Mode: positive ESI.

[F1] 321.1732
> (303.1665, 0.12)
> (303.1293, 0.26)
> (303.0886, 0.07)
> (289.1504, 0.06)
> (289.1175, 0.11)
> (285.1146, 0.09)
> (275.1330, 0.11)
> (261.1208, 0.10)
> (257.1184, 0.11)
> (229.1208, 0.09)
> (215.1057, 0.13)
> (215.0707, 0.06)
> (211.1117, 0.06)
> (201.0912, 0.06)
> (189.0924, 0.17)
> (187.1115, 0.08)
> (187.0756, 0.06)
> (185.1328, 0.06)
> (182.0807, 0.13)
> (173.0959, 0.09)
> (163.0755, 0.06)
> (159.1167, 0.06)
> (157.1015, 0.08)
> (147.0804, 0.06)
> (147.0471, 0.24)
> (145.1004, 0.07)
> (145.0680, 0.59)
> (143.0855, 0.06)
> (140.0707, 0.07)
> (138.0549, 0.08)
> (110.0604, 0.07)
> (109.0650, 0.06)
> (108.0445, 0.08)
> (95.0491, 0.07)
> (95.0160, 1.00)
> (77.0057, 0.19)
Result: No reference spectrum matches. Ranked ion formulas (unconfirmed): C15H29O5S+ (score 0.73, explains 44%). Top candidate: [M+H]+ of C15H28O5S. Under C15H29O5S+: fragment formulas: 187.1115 C13H15O+, 185.1328 C14H17+, 173.0959 C12H13O+, 163.0755 C10H11O2+, 159.1167 C12H15+, 157.1015 C12H13+, 147.0804 C10H11O+, 147.0471 C6H11O2S+, 145.1004 C11H13+, 145.0680 C7H13OS+, 143.0855 C11H11+, 109.0650 C7H9O+, 95.0491 C6H7O+, 95.0160 C2H7O2S+, 77.0057 C2H5OS+. RT 237 s.

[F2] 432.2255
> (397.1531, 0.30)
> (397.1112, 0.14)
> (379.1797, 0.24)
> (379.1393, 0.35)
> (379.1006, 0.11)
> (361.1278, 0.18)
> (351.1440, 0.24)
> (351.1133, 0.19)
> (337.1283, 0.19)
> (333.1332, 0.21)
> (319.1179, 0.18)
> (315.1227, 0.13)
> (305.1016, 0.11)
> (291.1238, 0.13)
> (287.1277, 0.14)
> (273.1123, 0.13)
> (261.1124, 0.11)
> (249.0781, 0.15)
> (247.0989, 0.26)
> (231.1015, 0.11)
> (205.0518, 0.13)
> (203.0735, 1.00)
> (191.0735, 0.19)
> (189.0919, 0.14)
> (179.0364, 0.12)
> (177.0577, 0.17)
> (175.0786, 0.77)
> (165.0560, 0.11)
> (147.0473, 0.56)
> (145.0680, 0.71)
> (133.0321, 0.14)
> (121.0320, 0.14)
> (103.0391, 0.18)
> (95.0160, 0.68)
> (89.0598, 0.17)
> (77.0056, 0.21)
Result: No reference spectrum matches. No confident formula. Small ions: 103.0391 C4H7O3+, 89.0598 C4H9O2+. Often a marker: 89.0598 (polyethylene glycol unit); isomers are possible. RT 256 s.

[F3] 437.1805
> (419.1803, 1.00)
> (419.1289, 0.32)
> (401.1251, 0.28)
> (391.1446, 0.20)
> (375.1430, 0.16) <C20H23O7+ (C2H6O2 lost)>
> (373.1678, 0.18)
> (373.1267, 0.41)
> (359.1129, 0.17) <C19H19O7+ (C3H10O2 lost)>
> (355.1556, 0.21)
> (355.1189, 0.28)
> (345.1369, 0.20)
> (341.1397, 0.17)
> (327.1617, 0.18)
> (327.1237, 0.17) <C19H19O5+>
> (323.1281, 0.16) <C20H19O4+>
> (309.1127, 0.16) <C19H17O4+>
> (285.1129, 0.25) <C17H17O4+>
> (267.1370, 0.16)
> (267.1015, 0.18)
> (255.1019, 0.15) <C16H15O3+>
> (253.1240, 0.15)
> (239.1070, 0.24) <C16H15O2+>
> (213.0914, 0.16) <C14H13O2+>
> (203.1067, 0.16) <C13H15O2+>
> (201.0909, 0.20) <C13H13O2+>
> (197.0970, 0.15) <C14H13O+>
> (175.0749, 0.18) <C11H11O2+>
> (159.0808, 0.18) <C11H11O+>
> (147.0802, 0.16) <C10H11O+>
> (145.1020, 0.15) <C11H13+>
> (135.0807, 0.16) <C9H11O+>
> (125.0598, 0.16) <C7H9O2+>
> (123.0807, 0.15) <C8H11O+>
> (109.0649, 0.20) <C7H9O+>
> (95.0492, 0.21) <C6H7O+>
> (83.0494, 0.16) <C5H7O+>
Result: Best ion formula, uncertain: C22H29O9+. The call may need more than this one scan. Confidence 0.61. RT 257 s.

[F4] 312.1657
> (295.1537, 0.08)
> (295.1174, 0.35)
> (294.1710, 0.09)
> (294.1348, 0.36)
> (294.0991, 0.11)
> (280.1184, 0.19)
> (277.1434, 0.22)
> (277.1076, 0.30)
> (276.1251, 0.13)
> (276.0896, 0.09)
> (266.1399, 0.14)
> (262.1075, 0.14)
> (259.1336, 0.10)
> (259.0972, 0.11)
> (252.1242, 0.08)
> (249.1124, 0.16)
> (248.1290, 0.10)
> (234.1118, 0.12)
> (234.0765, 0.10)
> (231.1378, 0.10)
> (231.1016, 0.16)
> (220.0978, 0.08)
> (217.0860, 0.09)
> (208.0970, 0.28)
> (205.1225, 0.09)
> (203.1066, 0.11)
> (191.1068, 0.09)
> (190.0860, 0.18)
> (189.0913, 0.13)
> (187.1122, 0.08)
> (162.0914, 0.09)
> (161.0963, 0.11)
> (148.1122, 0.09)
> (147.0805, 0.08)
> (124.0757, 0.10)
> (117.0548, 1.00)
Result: Composition C12H26NO8+; not identified further. Much of the strong signal is not assigned to this ion. RT 270 s.

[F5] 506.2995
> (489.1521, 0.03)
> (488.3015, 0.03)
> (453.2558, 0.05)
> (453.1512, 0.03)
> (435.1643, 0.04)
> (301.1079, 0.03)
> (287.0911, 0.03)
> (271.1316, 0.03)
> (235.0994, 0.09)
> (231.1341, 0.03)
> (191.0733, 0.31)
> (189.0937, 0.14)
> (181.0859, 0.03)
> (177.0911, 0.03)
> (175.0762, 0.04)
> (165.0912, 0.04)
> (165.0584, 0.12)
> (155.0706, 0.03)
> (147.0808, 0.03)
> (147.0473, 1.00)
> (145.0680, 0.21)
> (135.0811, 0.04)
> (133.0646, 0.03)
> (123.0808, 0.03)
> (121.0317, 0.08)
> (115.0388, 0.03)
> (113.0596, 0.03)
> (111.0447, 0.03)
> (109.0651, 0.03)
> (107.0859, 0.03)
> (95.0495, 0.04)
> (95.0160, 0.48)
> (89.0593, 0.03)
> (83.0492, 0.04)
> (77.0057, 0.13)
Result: Best ion formula, uncertain: C25H45KN3O5+. This ion alone may not settle the call. Much of the strong signal is not assigned to this ion. RT 275 s.

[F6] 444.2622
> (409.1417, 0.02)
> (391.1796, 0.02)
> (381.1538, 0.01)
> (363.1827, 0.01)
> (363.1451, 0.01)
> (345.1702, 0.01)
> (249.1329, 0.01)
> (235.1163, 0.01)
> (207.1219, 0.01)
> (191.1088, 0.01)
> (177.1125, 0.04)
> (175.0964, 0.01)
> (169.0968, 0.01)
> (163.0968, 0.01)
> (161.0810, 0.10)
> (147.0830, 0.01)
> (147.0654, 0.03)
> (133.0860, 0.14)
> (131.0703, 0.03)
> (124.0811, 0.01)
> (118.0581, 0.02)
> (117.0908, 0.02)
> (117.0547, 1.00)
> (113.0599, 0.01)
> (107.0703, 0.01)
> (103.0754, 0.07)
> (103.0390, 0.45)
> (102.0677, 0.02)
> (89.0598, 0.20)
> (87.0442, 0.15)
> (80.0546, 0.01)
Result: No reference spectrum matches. No confident formula. Small ions: 161.0810 C7H13O4+, 133.0860 C6H13O3+, 117.0547 C5H9O3+, 103.0754 C5H11O2+, 103.0390 C4H7O3+, 89.0598 C4H9O2+, 87.0442 C4H7O2+. Often a marker: 89.0598 (polyethylene glycol unit); isomers are possible. RT 355 s.

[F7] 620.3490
> (620.3461, 0.03) <C26H54NO15+ (precursor)>
> (177.1123, 0.03)
> (161.0809, 0.10) <C7H13O4+>
> (147.1023, 0.01)
> (133.0858, 0.09) <C6H13O3+>
> (131.0703, 0.01)
> (117.0912, 0.01)
> (117.0546, 1.00) <C5H9O3+>
> (103.0754, 0.01)
> (89.0598, 0.14) <C4H9O2+>
> (87.0442, 0.03)
Result: [M+NH4]+ of C26H50O15; best candidate, uncertain: COC(=O)COCCOCCOCCOCCOCCOCCOCCOCCOCCOCCOCC(=O)OC. Likely class: Carboxylic acids and derivatives. Confidence 0.61. RT 356 s.
Structure candidates for C26H50O15 [M+NH4]+, most likely first: 61% COC(=O)COCCOCCOCCOCCOCCOCCOCCOCCOCCOCCOCC(=O)OC | 4% O=C(O)CCOCCOCCOCCOCCOCCOCCOCCOCCOCCOCCOCCC(=O)O | 35% something else

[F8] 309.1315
> (309.1309, 1.00) <C14H22NaO6+ (precursor)>
> (291.1578, 0.08)
> (291.1208, 0.81) <C14H20NaO5+ (H2O lost)>
> (273.1486, 0.04)
> (263.1640, 0.03)
> (263.1275, 0.06)
> (249.1103, 0.04) <C12H18NaO4+ (C2H4O2 lost)>
> (245.1534, 0.06)
> (245.1172, 0.05)
> (231.1379, 0.04)
> (231.1022, 0.04) <C14H15O3+ (H7NaO3 lost)>
> (217.1227, 0.07) <C14H17O2+ (H5NaO4 lost)>
> (203.1066, 0.06) <C13H15O2+>
> (199.1117, 0.04)
> (191.1067, 0.03)
> (189.1272, 0.04) <C13H17O+>
> (189.0909, 0.06) <C12H13O2+>
> (187.1118, 0.03) <C13H15O+>
> (185.1328, 0.03)
> (185.0966, 0.04) <C13H13O+>
> (177.0912, 0.03) <C11H13O2+>
> (175.1118, 0.04) <C12H15O+>
> (173.1334, 0.04) <C13H17+>
> (173.0962, 0.04) <C12H13O+>
> (171.1168, 0.04) <C13H15+>
> (161.0961, 0.04) <C11H13O+>
> (159.1166, 0.04) <C12H15+>
> (149.0966, 0.03) <C10H13O+>
> (145.1013, 0.05) <C11H13+>
> (133.1008, 0.04) <C10H13+>
> (131.0855, 0.03)
> (123.0803, 0.04) <C8H11O+>
> (119.0854, 0.05) <C9H11+>
> (109.0649, 0.03) <C7H9O+>
> (107.0857, 0.04) <C8H11+>
> (105.0699, 0.04) <C8H9+>
Result: Best ion formula, uncertain: C14H22NaO6+. Confidence 0.54. RT 377 s.

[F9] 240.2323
> (240.2322, 0.09) <C15H30NO+ (precursor)>
> (223.1331, 0.36)
> (222.1479, 0.03)
> (208.1336, 0.03)
> (208.0965, 0.02)
> (205.1224, 0.16)
> (177.1277, 0.06)
> (167.0702, 0.04)
> (165.0909, 0.04)
> (163.1120, 0.02)
> (159.1168, 0.02)
> (149.0600, 0.08)
> (142.1591, 1.00) <C9H20N+ (C6H10O lost)>
> (139.0754, 0.11)
> (135.1167, 0.01)
> (125.0960, 0.02)
> (123.0804, 0.05) <C8H11O+>
> (121.1014, 0.01)
> (121.0648, 0.05)
> (113.0597, 0.03)
> (111.0805, 0.08) <C7H11O+>
> (109.0649, 0.02)
> (100.1122, 0.27) <C6H14N+>
> (97.0648, 0.02)
> (95.0856, 0.04) <C7H11+>
> (95.0491, 0.01)
> (93.0700, 0.04) <C7H9+>
> (91.0543, 0.01)
> (83.0493, 0.06) <C5H7O+>
Result: Likely formula C15H29NO ([M+H]+, ion C15H30NO+). Confidence 0.79. RT 382 s.

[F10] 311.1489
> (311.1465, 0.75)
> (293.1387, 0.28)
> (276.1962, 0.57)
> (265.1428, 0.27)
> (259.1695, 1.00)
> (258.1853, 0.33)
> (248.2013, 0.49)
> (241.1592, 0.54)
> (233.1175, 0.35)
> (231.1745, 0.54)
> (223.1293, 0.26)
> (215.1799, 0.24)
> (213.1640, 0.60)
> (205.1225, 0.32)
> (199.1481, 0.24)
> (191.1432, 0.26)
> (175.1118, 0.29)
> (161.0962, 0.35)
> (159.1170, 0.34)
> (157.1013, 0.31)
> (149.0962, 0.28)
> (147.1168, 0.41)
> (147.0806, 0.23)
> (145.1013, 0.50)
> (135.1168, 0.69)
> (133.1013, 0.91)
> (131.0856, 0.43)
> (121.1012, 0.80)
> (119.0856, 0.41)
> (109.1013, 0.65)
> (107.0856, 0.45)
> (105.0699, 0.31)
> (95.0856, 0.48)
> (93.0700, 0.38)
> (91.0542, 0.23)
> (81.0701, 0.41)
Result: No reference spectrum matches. No confident formula. Precursor loses H2O to 293.1387, C6H10O5 to 149.0962, C6H8O6 to 135.1168, C6H12O6 to 131.0856. Small ions: 159.1170 C12H15+, 157.1013 C12H13+, 149.0962 C10H13O+, 147.1168 C11H15+, 145.1013 C11H13+, 135.1168 C10H15+, 133.1013 C10H13+, 131.0856 C10H11+, 121.1012 C9H13+, 119.0856 C9H11+, 109.1013 C8H13+, 107.0856 C8H11+, 105.0699 C8H9+, 95.0856 C7H11+, 93.0700 C7H9+, 91.0542 C7H7+, 81.0701 C6H9+. Often a marker: 91.0542 (benzyl or tropylium); isomers are possible. RT 383 s.

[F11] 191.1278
> (191.1259, 0.04) <C9H19O4+ (precursor)>
> (173.1326, 0.05)
> (173.0960, 0.21)
> (167.9773, 0.05)
> (167.9637, 0.03)
> (163.1117, 0.04)
> (163.0758, 0.03)
> (161.0597, 0.02)
> (159.0804, 0.04)
> (149.1329, 0.03)
> (149.0962, 0.30)
> (147.1168, 0.04)
> (147.0810, 0.02)
> (145.1013, 0.20)
> (145.0648, 0.02)
> (140.0297, 0.04)
> (139.9821, 0.02)
> (135.0804, 0.03)
> (135.0653, 0.04)
> (135.0441, 0.03)
> (133.1013, 0.05)
> (133.0649, 0.04)
> (131.0856, 0.18)
> (121.1010, 0.06)
> (119.0856, 0.04)
> (117.0547, 1.00) <C5H9O3+ (C4H10O lost)>
> (107.0857, 0.05) <C8H11+ (CH8O4 lost)>
> (107.0485, 0.02)
> (105.9630, 0.05)
> (105.0700, 0.05) <C8H9+ (CH10O4 lost)>
> (103.0390, 0.25) <C4H7O3+ (C5H12O lost)>
> (95.0495, 0.02)
> (93.0701, 0.02)
> (91.0544, 0.05) <C7H7+>
> (83.0855, 0.03)
> (75.0445, 0.02)
Result: Best ion formula, uncertain: C9H19O4+. The call may need more than this one scan. Confidence 0.84. RT 418 s.

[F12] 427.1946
> (427.1949, 1.00) <C19H32NaO9+ (precursor)>
> (392.1774, 0.02)
> (281.1363, 0.14) <C13H22NaO5+>
> (259.1539, 0.03) <C13H23O5+>
> (241.1046, 0.31) <C10H18NaO5+>
> (237.1102, 0.01)
> (223.0947, 0.01) <C10H16NaO4+>
> (221.1154, 0.01) <C11H18NaO3+>
> (209.0789, 0.05) <C9H14NaO4+>
> (193.0847, 0.02)
> (189.0916, 0.01)
> (187.0966, 0.08) <C9H15O4+>
> (183.1023, 0.01) <C10H15O3+>
> (181.0848, 0.02)
> (179.1054, 0.02)
> (169.0860, 0.02) <C9H13O3+>
> (169.0474, 0.02) <C6H10NaO4+>
> (147.1171, 0.01)
> (147.0655, 0.02) <C6H11O4+>
> (137.0963, 0.01)
> (135.0804, 0.02) <C9H11O+>
> (129.0546, 0.04) <C6H9O3+>
> (125.0214, 0.01)
> (123.0807, 0.02) <C8H11O+>
> (123.0418, 0.02) <C5H8NaO2+>
> (121.1009, 0.01) <C9H13+>
> (119.0856, 0.01)
> (111.0806, 0.01)
> (111.0443, 0.06) <C6H7O2+>
> (109.0649, 0.02) <C7H9O+>
> (105.0697, 0.01)
> (101.0599, 0.02) <C5H9O2+>
> (99.0442, 0.01)
> (97.0649, 0.01)
> (83.0495, 0.01) <C5H7O+>
> (81.0701, 0.02) <C6H9+>
Result: Best ion formula, uncertain: C19H32NaO9+. The call may need more than this one scan. Confidence 0.58. RT 428 s.

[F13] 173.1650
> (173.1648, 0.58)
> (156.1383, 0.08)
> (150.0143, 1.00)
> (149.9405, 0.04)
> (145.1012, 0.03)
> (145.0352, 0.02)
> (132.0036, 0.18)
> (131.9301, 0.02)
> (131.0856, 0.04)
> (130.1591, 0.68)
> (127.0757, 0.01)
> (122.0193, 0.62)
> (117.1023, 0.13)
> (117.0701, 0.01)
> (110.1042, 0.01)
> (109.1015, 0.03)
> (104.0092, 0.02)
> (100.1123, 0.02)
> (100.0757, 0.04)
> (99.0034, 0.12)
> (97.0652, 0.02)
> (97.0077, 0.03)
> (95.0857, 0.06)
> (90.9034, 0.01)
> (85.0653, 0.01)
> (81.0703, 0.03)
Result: Composition C9H21N2O+; not identified further. Much of the strong signal is not assigned to this ion. RT 433 s.

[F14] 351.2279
> (351.2275, 0.46) <C19H31N2O4+ (precursor)>
> (333.1697, 0.06)
> (319.1539, 0.03)
> (315.1597, 0.04)
> (305.1752, 0.04) <C18H25O4+ (CH6N2 lost)>
> (293.1362, 0.05)
> (291.1587, 0.03)
> (287.1646, 0.06) <C18H23O3+ (CH8N2O lost)>
> (277.1549, 1.00) <C15H21N2O3+ (C4H10O lost)>
> (273.1487, 0.03)
> (255.1380, 0.03)
> (245.1542, 0.03)
> (233.1153, 0.03)
> (232.1548, 0.04)
> (231.1383, 0.03)
> (227.1432, 0.03)
> (221.0928, 0.04)
> (205.0973, 0.06) <C11H13N2O2+>
> (203.0819, 0.04)
> (199.1483, 0.03)
> (199.1117, 0.03)
> (189.1272, 0.03)
> (187.0869, 0.06) <C11H11N2O+>
> (171.1165, 0.03)
> (162.0788, 0.05)
> (161.0710, 0.29) <C9H9N2O+>
> (157.1016, 0.03)
> (149.0707, 0.04) <C8H9N2O+>
> (148.0628, 0.05)
> (133.1013, 0.03)
> (123.0807, 0.03)
> (119.0855, 0.04)
> (109.1012, 0.03)
> (107.0858, 0.03)
> (101.0596, 0.03)
> (93.0701, 0.03)
Result: Best ion formula, uncertain: C19H31N2O4+. Confidence 0.80. RT 435 s.

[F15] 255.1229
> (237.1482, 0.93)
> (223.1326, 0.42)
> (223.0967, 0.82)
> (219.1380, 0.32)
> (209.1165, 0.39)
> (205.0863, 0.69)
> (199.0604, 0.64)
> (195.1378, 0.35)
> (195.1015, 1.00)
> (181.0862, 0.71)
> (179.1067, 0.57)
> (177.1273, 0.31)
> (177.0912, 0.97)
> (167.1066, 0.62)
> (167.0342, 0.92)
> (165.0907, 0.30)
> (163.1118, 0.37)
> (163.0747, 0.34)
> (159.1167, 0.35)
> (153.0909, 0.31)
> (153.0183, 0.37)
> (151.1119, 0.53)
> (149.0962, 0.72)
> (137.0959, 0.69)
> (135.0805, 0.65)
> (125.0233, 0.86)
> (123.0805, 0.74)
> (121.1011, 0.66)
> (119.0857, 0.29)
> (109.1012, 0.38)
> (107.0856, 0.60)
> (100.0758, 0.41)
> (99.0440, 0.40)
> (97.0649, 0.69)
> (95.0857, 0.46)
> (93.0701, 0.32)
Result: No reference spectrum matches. No confident formula. Precursor loses CH4O to 223.0967, C4H8 to 199.0604, C2H4O2 to 195.1015, C5H8O4 to 123.0805. Small ions: 163.1118 C11H15O+, 151.1119 C10H15O+, 149.0962 C10H13O+, 137.0959 C9H13O+, 135.0805 C9H11O+, 125.0233 C6H5O3+, 123.0805 C8H11O+, 121.1011 C9H13+, 119.0857 C9H11+, 109.1012 C8H13+, 107.0856 C8H11+, 100.0758 C5H10NO+, 99.0440 C5H7O2+, 97.0649 C6H9O+, 95.0857 C7H11+, 93.0701 C7H9+. RT 436 s.

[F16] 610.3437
> (610.3485, 0.05) <C28H52NO13+ (precursor)>
> (592.2849, 0.03)
> (314.2900, 0.03)
> (235.1172, 0.06) <C10H19O6+>
> (219.1223, 0.03)
> (209.1173, 0.15) <C12H17O3+>
> (191.0913, 0.04) <C8H15O5+>
> (187.1124, 0.03)
> (177.1131, 0.04)
> (175.8867, 0.02)
> (175.0971, 0.06) <C8H15O4+>
> (173.0968, 0.03)
> (165.0912, 0.44) <C10H13O2+>
> (163.1119, 0.03)
> (163.0970, 0.04)
> (163.0753, 0.02)
> (149.0960, 0.05) <C10H13O+>
> (147.0800, 0.11) <C10H11O+>
> (147.0654, 0.10) <C6H11O4+>
> (135.0803, 0.05) <C9H11O+>
> (133.0861, 0.15) <C6H13O3+>
> (131.0704, 0.10) <C6H11O3+>
> (128.9824, 0.02)
> (123.0804, 0.03)
> (121.0649, 0.96) <C8H9O+>
> (119.0860, 0.04)
> (119.0490, 0.02)
> (113.0603, 0.03)
> (107.0701, 0.03)
> (103.0391, 1.00) <C4H7O3+>
> (97.0653, 0.03)
> (95.0493, 0.08) <C6H7O+>
> (93.0700, 0.19) <C7H9+>
> (91.0544, 0.06) <C7H7+>
> (89.0598, 0.21) <C4H9O2+>
> (87.0442, 0.33) <C4H7O2+>
Result: Likely O=C(O)COCCOCCOCCOCCOCCOCCOCCOCCOCCOCCOc1ccccc1 (C28H48O13, [M+NH4]+). Likely class: Phenol ethers. Confidence 0.71. RT 439 s.
Structure candidates for C28H48O13 [M+NH4]+, most likely first: 71% O=C(O)COCCOCCOCCOCCOCCOCCOCCOCCOCCOCCOc1ccccc1 | 29% something else

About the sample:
Source given for the study: environmental samples
Mass spectrometer: Q Exactive
Preparation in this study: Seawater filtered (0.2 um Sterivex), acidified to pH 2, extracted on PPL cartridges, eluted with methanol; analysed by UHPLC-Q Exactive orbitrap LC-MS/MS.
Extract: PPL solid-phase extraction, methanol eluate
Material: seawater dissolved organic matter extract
Setting: dark incubation experiment
Data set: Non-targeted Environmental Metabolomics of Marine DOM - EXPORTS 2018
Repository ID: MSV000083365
